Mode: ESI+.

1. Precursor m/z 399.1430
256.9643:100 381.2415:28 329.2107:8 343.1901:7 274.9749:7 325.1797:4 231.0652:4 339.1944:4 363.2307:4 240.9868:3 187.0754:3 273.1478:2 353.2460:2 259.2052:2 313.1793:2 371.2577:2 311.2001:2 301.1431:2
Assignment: Best ion formula, uncertain: C22H23O7+. Much of the strong signal is not assigned to this ion. Elutes at 3.2 min.

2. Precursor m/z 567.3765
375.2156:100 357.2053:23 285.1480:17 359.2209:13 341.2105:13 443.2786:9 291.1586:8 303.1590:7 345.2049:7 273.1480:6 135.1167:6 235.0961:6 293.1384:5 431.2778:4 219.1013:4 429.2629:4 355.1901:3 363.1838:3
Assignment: By mass alone: 135.1167 C10H15+. Ranked ion formulas (unconfirmed): C34H51N2O5+, score 0.13. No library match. Elutes at 9.4 min.

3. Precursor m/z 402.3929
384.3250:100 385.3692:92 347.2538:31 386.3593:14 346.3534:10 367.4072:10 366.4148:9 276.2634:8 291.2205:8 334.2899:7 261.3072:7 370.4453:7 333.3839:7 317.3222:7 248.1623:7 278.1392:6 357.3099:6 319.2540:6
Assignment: Best ion formula, uncertain: C24H52NO3+. Much of the strong signal is not assigned to this ion. Elutes at 10.2 min.

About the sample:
Source given for the study: soil microbial community
Instrument: LTQ Orbitrap Velos Pro
Preparation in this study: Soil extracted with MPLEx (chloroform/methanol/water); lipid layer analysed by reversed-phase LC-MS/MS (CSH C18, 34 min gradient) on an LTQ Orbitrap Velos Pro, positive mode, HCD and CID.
Time: 20 min after wet-up
Treatment: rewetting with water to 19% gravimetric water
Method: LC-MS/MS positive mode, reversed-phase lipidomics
Material: arid grassland soil
Data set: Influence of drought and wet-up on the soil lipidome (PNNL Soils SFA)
